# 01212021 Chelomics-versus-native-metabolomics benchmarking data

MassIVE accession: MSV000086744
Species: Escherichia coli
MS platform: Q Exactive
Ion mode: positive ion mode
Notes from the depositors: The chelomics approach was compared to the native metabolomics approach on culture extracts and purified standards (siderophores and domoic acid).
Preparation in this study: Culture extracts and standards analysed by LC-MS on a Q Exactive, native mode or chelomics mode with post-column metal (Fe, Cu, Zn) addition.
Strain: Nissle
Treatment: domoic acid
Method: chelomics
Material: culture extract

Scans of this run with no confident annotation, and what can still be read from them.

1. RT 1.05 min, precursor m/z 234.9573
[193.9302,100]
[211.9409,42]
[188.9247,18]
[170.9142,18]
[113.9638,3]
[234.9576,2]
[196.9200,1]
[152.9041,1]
Reads as inorganic or metal-containing ion. (p = 0.80)

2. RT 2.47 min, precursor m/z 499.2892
[499.2890,100] C22H39N6O7+ precursor
[86.0966,98] C5H12N+
[141.1023,89] C7H13N2O+
[200.1032,82] C8H14N3O3+
[169.0973,81] C8H13N2O2+
[201.0870,53] C8H13N2O4+
[218.1140,49] C8H16N3O4+
[183.1493,37] C10H19N2O+
[410.2396,34] C19H32N5O5+ loss of C3H7NO2
[242.1506,25] C11H20N3O3+
[264.1712,20] C14H22N3O2+
[428.2495,20] C19H34N5O6+ loss of C3H5NO
[282.1816,18] C14H24N3O3+
[311.6644,15]
[90.0550,14] C3H8NO2+
[339.2033,14] C16H27N4O4+ loss of C6H12N2O3
[101.0712,13] C4H9N2O+
[311.7018,13]
C22H39N6O7+; most likely C22H38N6O7 as [M+H]+. No structure assigned. Class: Polypeptides. (p = 0.87).
Structure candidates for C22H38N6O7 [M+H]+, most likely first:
  CC(C)CC(NC(=O)C1CCCN1C(=O)C(C)N)C(=O)NC(CCC(N)=O)C(=O)NC(C)C(=O)O (in silico), p=13%
  not listed, p=87%

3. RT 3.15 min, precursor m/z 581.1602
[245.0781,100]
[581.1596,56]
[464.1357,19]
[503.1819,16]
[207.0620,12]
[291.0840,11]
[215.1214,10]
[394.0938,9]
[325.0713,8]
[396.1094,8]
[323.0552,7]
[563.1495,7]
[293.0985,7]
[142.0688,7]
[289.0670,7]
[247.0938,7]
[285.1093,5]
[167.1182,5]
By mass alone: 167.1182 C9H15N2O+. Formula candidates: C29H29N2O9S+ (score 0.38, explains 93%).

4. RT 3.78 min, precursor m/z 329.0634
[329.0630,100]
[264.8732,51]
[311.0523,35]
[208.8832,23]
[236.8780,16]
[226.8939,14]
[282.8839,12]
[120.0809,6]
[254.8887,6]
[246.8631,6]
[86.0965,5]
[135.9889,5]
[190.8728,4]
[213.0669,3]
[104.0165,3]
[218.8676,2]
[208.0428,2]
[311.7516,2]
Precursor loses H2O to 311.0523. By mass alone: 120.0809 C8H10N+, 86.0965 C5H12N+.

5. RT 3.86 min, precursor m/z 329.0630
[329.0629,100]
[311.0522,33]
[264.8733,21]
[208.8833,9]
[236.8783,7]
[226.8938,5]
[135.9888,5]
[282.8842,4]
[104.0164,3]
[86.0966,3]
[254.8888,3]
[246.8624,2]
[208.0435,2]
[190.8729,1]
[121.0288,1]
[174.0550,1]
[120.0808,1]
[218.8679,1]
Precursor loses H2O to 311.0522. By mass alone: 86.0966 C5H12N+.

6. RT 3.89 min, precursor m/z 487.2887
[86.0966,100] C5H12N+
[242.1503,42] C11H20N3O3+
[327.2398,17] C16H31N4O3+ loss of C5H8N2O4
[246.1449,15] C10H20N3O4+
[355.2343,12] C17H31N4O4+ loss of C4H8N2O3
[133.0609,11] C4H9N2O3+
[197.1281,8] C10H17N2O2+
[199.1813,5] C11H23N2O+
[487.2896,4] C21H39N6O7+ precursor
[229.1189,3]
[186.1236,3]
[214.1549,2]
[143.1178,2]
[129.0660,2]
[227.1761,2]
[171.1132,2]
[284.1963,2]
[327.2044,2]
C21H39N6O7+; most likely C21H38N6O7 as [M+H]+. No structure assigned. (p = 0.89)

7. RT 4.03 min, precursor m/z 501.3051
[86.0967,100] C5H12N+
[200.1033,31] C8H14N3O3+
[242.1504,25] C11H20N3O3+
[143.1181,23] C7H15N2O+
[201.0874,22] C8H13N2O4+
[218.1139,19] C8H16N3O4+
[228.1347,11] C10H18N3O3+
[171.1132,11] C8H15N2O2+
[331.1993,8]
[299.1710,8] C13H23N4O4+
[284.1970,7] C14H26N3O3+
[136.0759,7] C8H10NO+
[84.0446,6] C4H6NO+
[200.1395,6] C9H18N3O2+
[101.0710,6] C4H9N2O+
[501.3077,5] C22H41N6O7+ precursor
[131.1180,5] C6H15N2O+
[229.1188,5] C10H17N2O4+
C22H41N6O7+; most likely C22H40N6O7 as [M+H]+. No structure assigned. (p = 0.70)

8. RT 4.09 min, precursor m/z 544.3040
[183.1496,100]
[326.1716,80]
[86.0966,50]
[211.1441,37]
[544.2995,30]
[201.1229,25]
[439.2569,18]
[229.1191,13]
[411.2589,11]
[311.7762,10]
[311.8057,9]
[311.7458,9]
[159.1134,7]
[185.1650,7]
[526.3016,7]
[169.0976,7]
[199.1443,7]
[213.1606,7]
By mass alone: 169.0976 C8H13N2O2+, 159.1134 C7H15N2O2+, 86.0966 C5H12N+.

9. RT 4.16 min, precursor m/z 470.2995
[169.0974,100] C8H13N2O2+
[141.1024,84] C7H13N2O+
[86.0967,76] C5H12N+
[470.2976,63] C22H40N5O6+ precursor
[183.1496,53] C10H19N2O+
[282.1818,44] C14H24N3O3+ loss of C8H16N2O3
[211.1443,42] C11H19N2O2+
[353.2194,30] C17H29N4O4+ loss of C5H11NO2
[286.1768,26] C13H24N3O4+ loss of C9H16N2O2
[185.1286,15] C9H17N2O2+
[399.2609,14] C19H35N4O5+ loss of C3H5NO
[268.1661,13] C13H22N3O3+
[157.1341,13] C8H17N2O+
[169.1338,11] C9H17N2O+
[189.1237,9] C8H17N2O3+
[129.1025,9] C6H13N2O+
[325.2247,9] C16H29N4O3+ loss of C6H11NO3
[264.1703,9] C14H22N3O2+
C22H40N5O6+; most likely C22H39N5O6 as [M+H]+. No structure assigned. Class: Polypeptides. (p = 0.82)

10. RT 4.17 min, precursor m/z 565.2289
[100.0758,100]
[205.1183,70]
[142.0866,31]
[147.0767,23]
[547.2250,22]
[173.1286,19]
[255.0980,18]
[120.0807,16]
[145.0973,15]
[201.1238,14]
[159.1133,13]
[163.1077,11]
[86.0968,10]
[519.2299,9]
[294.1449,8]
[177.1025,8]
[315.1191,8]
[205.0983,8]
By mass alone: 173.1286 C8H17N2O2+, 163.1077 C6H15N2O3+, 159.1133 C7H15N2O2+, 147.0767 C5H11N2O3+, 145.0973 C6H13N2O2+, 142.0866 C7H12NO2+, 120.0807 C8H10N+, 100.0758 C5H10NO+, 86.0968 C5H12N+.

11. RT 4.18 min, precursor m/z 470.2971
[286.1766,100] C13H24N3O4+ loss of C9H16N2O2
[169.0974,97] C8H13N2O2+
[141.1024,79] C7H13N2O+
[86.0966,50] C5H12N+
[470.2999,42] C22H40N5O6+ precursor
[282.1818,36] C14H24N3O3+ loss of C8H16N2O3
[183.1494,27] C10H19N2O+
[353.2182,23] C17H29N4O4+ loss of C5H11NO2
[211.1444,21] C11H19N2O2+
[157.1342,14] C8H17N2O+
[189.1235,13] C8H17N2O3+
[185.1288,11] C9H17N2O2+
[399.2601,9] C19H35N4O5+ loss of C3H5NO
[325.2243,7] C16H29N4O3+ loss of C6H11NO3
[311.0525,5]
[268.1665,4] C13H22N3O3+
[264.1709,4] C14H22N3O2+
[155.0820,4]
C22H40N5O6+; most likely C22H39N5O6 as [M+H]+. No structure assigned. Class: Polypeptides. (p = 0.82)

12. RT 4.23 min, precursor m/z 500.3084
[169.0975,100] C8H13N2O2+
[500.3086,96] C23H42N5O7+ precursor
[141.1023,73] C7H13N2O+
[86.0966,62] C5H12N+
[181.0976,51] C9H13N2O2+
[268.1664,46] C13H22N3O3+
[169.1338,42] C9H17N2O+
[213.1604,37] C11H21N2O2+
[199.1081,36] C9H15N2O3+
[171.1131,33] C8H15N2O2+
[298.1768,30] C14H24N3O4+
[197.1286,29] C10H17N2O2+
[369.2138,24] C17H29N4O5+ loss of C6H13NO2
[185.1654,22] C10H21N2O+
[233.1504,22] C10H21N2O4+
[312.1921,20] C15H26N3O4+ loss of C8H16N2O3
[183.1492,18] C10H19N2O+
[155.0816,18] C7H11N2O2+
C23H42N5O7+; most likely C23H41N5O7 as [M+H]+. No structure assigned. (p = 0.89)

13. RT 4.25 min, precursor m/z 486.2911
[155.0818,100] C7H11N2O2+
[127.0867,75] C6H11N2O+
[86.0967,54] C5H12N+
[486.2934,42] C22H40N5O7+ precursor
[254.1504,33] C12H20N3O3+
[355.1971,31] C16H27N4O5+ loss of C6H13NO2
[233.1506,26] C10H21N2O4+
[199.1450,17] C10H19N2O2+
[373.2087,17] C16H29N4O6+ loss of C6H11NO
[300.1923,16] C14H26N3O4+ loss of C8H14N2O3
[226.1553,15] C11H20N3O2+
[201.1239,14] C9H17N2O3+
[169.1338,14] C9H17N2O+
[185.1653,12] C10H21N2O+
[337.1873,11] C16H25N4O4+ loss of C6H15NO3
[213.1601,11] C11H21N2O2+
[327.2031,11] C15H27N4O4+ loss of C7H13NO3
[132.1021,11] C6H14NO2+
C22H40N5O7+; most likely C22H39N5O7 as [M+H]+. No structure assigned. A better scan would help confirm this. (p = 0.70)

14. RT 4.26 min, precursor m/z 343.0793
[343.0788,100] C14H19N2O4S2+ precursor
[325.0681,32] C14H17N2O3S2+ loss of H2O
[311.0526,17] C13H15N2O3S2+ loss of CH4O
[86.0967,7] C5H12N+
[230.1585,6]
[229.1552,5]
[215.0820,4] C12H11N2O2+ loss of C2H8O2S2
[233.0923,3] C12H13N2O3+ loss of C2H6OS2
[120.0810,2] C8H10N+
[293.0399,1]
[104.0165,1]
[135.9886,1]
[265.1186,1]
[247.1092,1]
[229.0974,1]
[183.1498,1]
[208.0431,1]
[200.0943,1]
C14H19N2O4S2+; most likely C14H18N2O4S2 as [M+H]+. No structure assigned. (p = 0.71)

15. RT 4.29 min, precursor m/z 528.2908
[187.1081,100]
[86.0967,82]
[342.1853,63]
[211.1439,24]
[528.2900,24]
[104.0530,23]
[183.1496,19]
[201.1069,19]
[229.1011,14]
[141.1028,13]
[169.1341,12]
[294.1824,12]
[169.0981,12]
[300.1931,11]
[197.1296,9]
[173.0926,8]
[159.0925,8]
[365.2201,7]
By mass alone: 173.0926 C7H13N2O3+, 169.1341 C9H17N2O+, 159.0925 C10H11N2+, 141.1028 C7H13N2O+, 86.0967 C5H12N+.

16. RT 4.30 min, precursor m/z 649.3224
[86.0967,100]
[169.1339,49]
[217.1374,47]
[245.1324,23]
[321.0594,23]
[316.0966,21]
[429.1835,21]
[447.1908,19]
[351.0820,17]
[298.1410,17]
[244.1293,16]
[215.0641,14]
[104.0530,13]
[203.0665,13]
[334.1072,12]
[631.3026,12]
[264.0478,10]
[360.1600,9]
By mass alone: 169.1339 C9H17N2O+, 86.0967 C5H12N+.

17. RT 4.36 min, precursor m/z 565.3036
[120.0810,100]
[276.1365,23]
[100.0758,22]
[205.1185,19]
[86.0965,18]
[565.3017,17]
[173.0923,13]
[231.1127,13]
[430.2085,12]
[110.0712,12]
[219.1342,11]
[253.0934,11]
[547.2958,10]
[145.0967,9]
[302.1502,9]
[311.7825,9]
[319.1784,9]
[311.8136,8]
By mass alone: 173.0923 C7H13N2O3+, 145.0967 C6H13N2O2+, 120.0810 C8H10N+, 110.0712 C5H8N3+, 100.0758 C5H10NO+, 86.0965 C5H12N+. Formula candidates: C31H41N4O6+ (score 0.11, explains 80%).

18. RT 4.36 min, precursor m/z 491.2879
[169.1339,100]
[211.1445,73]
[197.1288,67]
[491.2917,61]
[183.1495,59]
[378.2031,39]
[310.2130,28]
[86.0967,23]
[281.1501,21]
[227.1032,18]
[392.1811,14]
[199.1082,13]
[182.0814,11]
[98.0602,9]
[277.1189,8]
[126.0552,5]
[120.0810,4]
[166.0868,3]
By mass alone: 169.1339 C9H17N2O+, 126.0552 C6H8NO2+, 98.0602 C5H8NO+, 86.0967 C5H12N+. Formula candidates: C25H39N4O6+ (score 0.34, explains 100%).

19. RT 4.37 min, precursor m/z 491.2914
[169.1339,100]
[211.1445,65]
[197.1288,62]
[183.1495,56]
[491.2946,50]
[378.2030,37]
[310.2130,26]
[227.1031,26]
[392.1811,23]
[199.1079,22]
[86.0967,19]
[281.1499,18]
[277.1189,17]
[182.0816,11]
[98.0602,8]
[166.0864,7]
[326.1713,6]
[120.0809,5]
By mass alone: 169.1339 C9H17N2O+, 120.0809 C8H10N+, 98.0602 C5H8NO+, 86.0967 C5H12N+. Formula candidates: C30H39N2O4+ (score 0.49, explains 86%).

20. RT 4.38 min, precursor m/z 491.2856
[169.1338,100] C9H17N2O+
[197.1287,68] C10H17N2O2+
[211.1445,64] C11H19N2O2+
[227.1030,57] C10H15N2O4+
[183.1494,51] C10H19N2O+
[392.1820,51] C19H26N3O6+ loss of C6H13N
[199.1080,45] C9H15N2O3+
[491.2878,34] C25H39N4O6+ precursor
[378.2030,33] C19H28N3O5+ loss of C6H11NO
[277.1188,30] C14H17N2O4+
[310.2129,21] C16H28N3O3+ loss of C9H11NO3
[281.1498,18] C14H21N2O4+
[86.0966,18] C5H12N+
[326.1709,13] C15H24N3O5+ loss of C10H15NO
[231.1130,13] C13H15N2O2+
[166.0866,12] C9H12NO2+
[98.0602,11] C5H8NO+
[120.0808,10] C8H10N+
C25H39N4O6+; most likely C25H38N4O6 as [M+H]+. No structure assigned. (p = 0.83)

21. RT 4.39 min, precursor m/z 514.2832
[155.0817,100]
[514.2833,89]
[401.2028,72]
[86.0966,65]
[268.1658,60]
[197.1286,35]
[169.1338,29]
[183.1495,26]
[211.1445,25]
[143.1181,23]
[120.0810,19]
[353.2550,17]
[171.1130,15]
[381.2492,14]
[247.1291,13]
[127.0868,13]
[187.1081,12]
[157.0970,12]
By mass alone: 171.1130 C8H15N2O2+, 169.1338 C9H17N2O+, 155.0817 C7H11N2O2+, 143.1181 C7H15N2O+, 127.0868 C6H11N2O+, 120.0810 C8H10N+, 86.0966 C5H12N+.

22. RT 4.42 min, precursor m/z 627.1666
[224.0557,100] C10H10NO5+
[266.0662,58] C12H12NO6+
[137.0238,21] C7H5O3+
[196.0604,19] C9H10NO4+
[386.1091,18] C16H20NO10+
[179.0346,16] C9H7O4+
[299.0773,13] C13H15O8+
[157.0611,7] C6H9N2O3+
[332.0783,7] C16H14NO7+
[368.0988,7] C16H18NO9+
[290.0668,6] C14H12NO6+
[178.0509,5] C9H8NO3+
[293.0768,5] C13H13N2O6+
[224.0776,5] C7H14NO7+
[169.1341,5] C9H17N2O+
[263.0561,5] C13H11O6+
[129.1028,5] C6H13N2O+
[281.0680,5]
[M+H]+ of C26H30N2O16; a weak lead is O=C(NC(COC(=O)C(CO)NC(=O)c1cc(C2OC(CO)C(O)C(O)C2O)cc(O)c1O)C(=O)O)c1cccc(O)c1O or something close to it. Class: Peptidomimetics. (p = 0.52).
Structure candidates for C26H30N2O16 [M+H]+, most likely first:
  O=C(NC(COC(=O)C(CO)NC(=O)c1cccc(O)c1O)C(=O)O)c1cc(C2OC(CO)C(O)C(O)C2O)cc(O)c1O, p=20%
  O=C(NC(COC(=O)C(CO)NC(=O)c1cc(C2OC(CO)C(O)C(O)C2O)cc(O)c1O)C(=O)O)c1cccc(O)c1O, p=12%
  not listed, p=68%

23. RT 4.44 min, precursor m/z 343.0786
[343.0787,100] C14H19N2O4S2+ precursor
[311.0523,45] C13H15N2O3S2+ loss of CH4O
[325.0680,25] C14H17N2O3S2+ loss of H2O
[220.0433,4] C11H10NO2S+ loss of C3H9NO2S
[208.0428,2] C10H10NO2S+ loss of C4H9NO2S
[104.0166,2] C3H6NOS+
[135.9889,2] C3H6NOS2+
[293.0417,2] C13H13N2O2S2+ loss of CH6O2
[189.0659,2]
[215.0819,2]
[86.0967,2]
[174.0050,1]
[229.0981,1]
[233.0934,1]
[174.0553,1]
[240.0143,1]
[223.0534,1]
[120.0809,1]
C14H19N2O4S2+; most likely C14H18N2O4S2 as [M+H]+. No structure assigned. (p = 0.73)

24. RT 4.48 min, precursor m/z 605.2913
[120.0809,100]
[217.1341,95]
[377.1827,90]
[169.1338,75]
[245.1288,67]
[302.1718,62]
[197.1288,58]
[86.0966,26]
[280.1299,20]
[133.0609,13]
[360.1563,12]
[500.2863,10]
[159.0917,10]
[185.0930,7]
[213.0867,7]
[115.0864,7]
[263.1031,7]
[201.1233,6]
By mass alone: 169.1338 C9H17N2O+, 159.0917 C10H11N2+, 120.0809 C8H10N+, 115.0864 C5H11N2O+, 86.0966 C5H12N+.

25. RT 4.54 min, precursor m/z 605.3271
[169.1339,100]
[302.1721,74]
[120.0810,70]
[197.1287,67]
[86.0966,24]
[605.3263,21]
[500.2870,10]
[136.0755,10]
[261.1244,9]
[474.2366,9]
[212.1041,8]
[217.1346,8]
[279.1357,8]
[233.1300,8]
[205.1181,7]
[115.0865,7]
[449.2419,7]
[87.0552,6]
By mass alone: 169.1339 C9H17N2O+, 120.0810 C8H10N+, 115.0865 C5H11N2O+, 87.0552 C3H7N2O+, 86.0966 C5H12N+.
